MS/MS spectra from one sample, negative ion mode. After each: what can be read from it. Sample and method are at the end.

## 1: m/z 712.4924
255.2322 100 C16H31O2-
253.2158 55 C16H29O2-
712.4935 46 precursor
277.2169 37 C18H29O2-
305.2486 33 C20H33O2-
251.2005 21 C16H27O2-
508.0399 21
695.0206 15
505.3559 12
458.2653 12 C23H41NO6P-
444.9845 11
452.2654 10
279.2343 9
383.0083 8
541.0153 8
480.9755 8
490.9917 8
631.9863 7
254.3064 7
504.0040 7
456.2593 6
254.0846 5
528.9594 5
265.9806 4
Interpretation: C39H71NO8P-; most likely C39H72NO8P as [M-H]-. No structure assigned. Class: Glycerophospholipids. (p = 0.95). Eluted at 12.3 min. Collision energy 20.

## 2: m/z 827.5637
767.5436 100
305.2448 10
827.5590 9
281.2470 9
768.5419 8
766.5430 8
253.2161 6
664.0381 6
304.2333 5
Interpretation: A weak lead: PC 36:4, C44H80NO8P, [M+HCOO]-. The selected precursor is its M+1 isotope peak. (p = 0.69). Eluted at 12.2 min. Collision energy 20.

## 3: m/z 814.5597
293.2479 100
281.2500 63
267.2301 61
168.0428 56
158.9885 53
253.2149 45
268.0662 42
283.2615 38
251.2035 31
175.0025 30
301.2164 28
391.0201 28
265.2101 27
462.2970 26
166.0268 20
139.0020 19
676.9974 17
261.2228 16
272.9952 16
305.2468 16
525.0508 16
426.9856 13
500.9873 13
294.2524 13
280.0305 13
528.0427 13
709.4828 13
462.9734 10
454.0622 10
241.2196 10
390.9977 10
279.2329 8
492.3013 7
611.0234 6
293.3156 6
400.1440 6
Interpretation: Tentative composition C44H81NO10P-. Eluted at 12.2 min. Collision energy 40.

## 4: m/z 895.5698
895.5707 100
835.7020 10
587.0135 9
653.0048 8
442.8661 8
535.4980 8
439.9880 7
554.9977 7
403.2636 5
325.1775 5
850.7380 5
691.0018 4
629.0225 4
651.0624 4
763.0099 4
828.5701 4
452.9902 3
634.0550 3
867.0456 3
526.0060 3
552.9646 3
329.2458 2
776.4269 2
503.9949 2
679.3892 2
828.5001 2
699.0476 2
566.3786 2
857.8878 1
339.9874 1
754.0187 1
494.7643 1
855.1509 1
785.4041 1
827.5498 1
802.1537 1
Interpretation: Ion formula C49H84O12P-; adduct and structure open. This scan alone may not settle the call. Eluted at 12.1 min. Collision energy 20.

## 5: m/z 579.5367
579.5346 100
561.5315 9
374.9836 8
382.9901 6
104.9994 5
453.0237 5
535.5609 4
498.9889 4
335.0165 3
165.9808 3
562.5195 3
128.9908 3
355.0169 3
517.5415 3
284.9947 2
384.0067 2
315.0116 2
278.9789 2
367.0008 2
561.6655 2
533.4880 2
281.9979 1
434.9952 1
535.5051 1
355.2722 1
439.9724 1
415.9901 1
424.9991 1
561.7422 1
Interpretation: Tentative composition C37H71O4-. This scan alone may not settle the call. Eluted at 11.9 min. Collision energy 20.

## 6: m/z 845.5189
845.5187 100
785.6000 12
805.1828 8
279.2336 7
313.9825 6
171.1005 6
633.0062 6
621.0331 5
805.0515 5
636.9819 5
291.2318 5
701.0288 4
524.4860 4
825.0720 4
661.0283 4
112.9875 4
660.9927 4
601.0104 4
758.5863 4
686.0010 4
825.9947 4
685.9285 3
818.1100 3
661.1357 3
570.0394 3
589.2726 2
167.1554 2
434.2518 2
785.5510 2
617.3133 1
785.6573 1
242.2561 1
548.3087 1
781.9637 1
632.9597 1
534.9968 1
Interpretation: Tentative composition C44H78O13P-. Eluted at 11.8 min. Collision energy 20.

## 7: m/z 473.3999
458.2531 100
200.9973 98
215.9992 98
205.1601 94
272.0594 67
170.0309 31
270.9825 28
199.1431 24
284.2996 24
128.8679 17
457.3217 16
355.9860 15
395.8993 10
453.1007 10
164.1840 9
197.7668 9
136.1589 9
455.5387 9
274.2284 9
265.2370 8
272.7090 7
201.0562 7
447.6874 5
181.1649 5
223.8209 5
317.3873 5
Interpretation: Tentative composition C31H53O3-. Much of the strong signal is not assigned to this ion. Eluted at 12.2 min. Collision energy 40.

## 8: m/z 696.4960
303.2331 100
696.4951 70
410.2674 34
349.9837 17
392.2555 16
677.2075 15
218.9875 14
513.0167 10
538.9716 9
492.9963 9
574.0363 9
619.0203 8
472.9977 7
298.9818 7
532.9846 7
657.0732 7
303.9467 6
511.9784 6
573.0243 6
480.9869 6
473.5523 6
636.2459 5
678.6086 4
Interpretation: Ranked ion formulas (unconfirmed): C39H71NO7P- (40% of fragment height). Eluted at 12.1 min. Collision energy 20.

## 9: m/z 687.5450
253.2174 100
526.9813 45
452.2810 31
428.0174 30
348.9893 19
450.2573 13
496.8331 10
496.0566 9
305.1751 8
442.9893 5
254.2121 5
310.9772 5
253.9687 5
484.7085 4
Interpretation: Tentative composition C38H76N2O6P-. Eluted at 12.4 min. Collision energy 20.

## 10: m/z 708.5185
648.4976 100 C35H71NO7P- (C2H4O2 lost)
227.2030 42
199.1684 20
649.5043 12
493.0252 8
464.9953 7
708.5178 7 precursor
260.8532 6
368.1574 5
690.6526 5
410.2779 5
444.9712 5
518.0284 5
Interpretation: Tentative composition C37H75NO9P-. Class: Glycerophospholipids. (p = 0.81). Eluted at 11.9 min. Collision energy 20.

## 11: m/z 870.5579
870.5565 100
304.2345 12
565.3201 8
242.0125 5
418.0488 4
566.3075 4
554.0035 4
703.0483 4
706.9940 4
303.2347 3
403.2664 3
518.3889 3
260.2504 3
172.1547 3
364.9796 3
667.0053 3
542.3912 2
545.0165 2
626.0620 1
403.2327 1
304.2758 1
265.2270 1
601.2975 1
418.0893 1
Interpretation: Ion formula C47H82O12P-; adduct and structure open. The selected precursor is its M+1 isotope peak. Eluted at 12.2 min. Collision energy 20.

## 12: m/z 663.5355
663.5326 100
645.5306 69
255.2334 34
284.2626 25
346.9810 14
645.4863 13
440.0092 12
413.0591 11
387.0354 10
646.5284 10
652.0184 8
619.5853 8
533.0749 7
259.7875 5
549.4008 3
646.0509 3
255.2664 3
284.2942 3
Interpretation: Tentative composition C44H71O4-. Eluted at 12.4 min. Collision energy 40.

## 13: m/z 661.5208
661.5189 100 precursor
617.5287 44 C43H69O2- (CO2 lost)
497.0020 7
598.9357 6
618.5283 6
599.5162 5 C43H67O- (CH2O3 lost)
472.9815 4
317.1214 3
458.9658 3
370.9920 3
643.5118 3
386.9854 2
225.0364 2
439.0025 2
Interpretation: Tentative composition C44H69O4-. (p = 0.88). Eluted at 12.2 min. Collision energy 20.
Chance of each structure for C44H70O4 [M-H]-: CCCCCCCCCCCCCC=CC=CC=CC=C(C(=O)O)C(CCCCCC=CC=CC=CC=CC(=O)O)CCCCCCC 0.14; O=C(O)CCCCCCCC=CCC=CCCCCCCc1cccc(CCCCCCC=CCC=CCCCCCCCC(=O)O)c1 0.03; none of these 0.83

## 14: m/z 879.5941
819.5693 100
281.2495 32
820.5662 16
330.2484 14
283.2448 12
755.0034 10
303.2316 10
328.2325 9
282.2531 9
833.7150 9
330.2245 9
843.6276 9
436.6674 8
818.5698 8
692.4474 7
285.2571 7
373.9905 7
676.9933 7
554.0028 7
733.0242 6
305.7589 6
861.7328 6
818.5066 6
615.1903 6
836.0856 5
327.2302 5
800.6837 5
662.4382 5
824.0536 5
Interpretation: Tentative composition C49H85NO10P-. The selected precursor is its M+1 isotope peak. Eluted at 12.3 min. Collision energy 20.

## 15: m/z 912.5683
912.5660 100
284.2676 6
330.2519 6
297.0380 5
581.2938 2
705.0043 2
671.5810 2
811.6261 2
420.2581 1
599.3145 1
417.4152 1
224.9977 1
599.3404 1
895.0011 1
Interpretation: Ion formula C49H84O13P-; adduct and structure open. The selected precursor is its M+1 isotope peak. Eluted at 12.4 min. Collision energy 20.

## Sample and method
Mass spectrometer: Agilent 6560 Ion Mobility
Run type: pooled QC
Method: negative mode, DDA, reversed phase lipidomics
This injection: material: Kidney; chromatography: Reversed phase; Thermo Hypersil GOLD aQ (100 x 2.1mm,1.9um)
Title: Hypertonic stress promotes intracellular lipid accumulation via glutamine anaplerosis
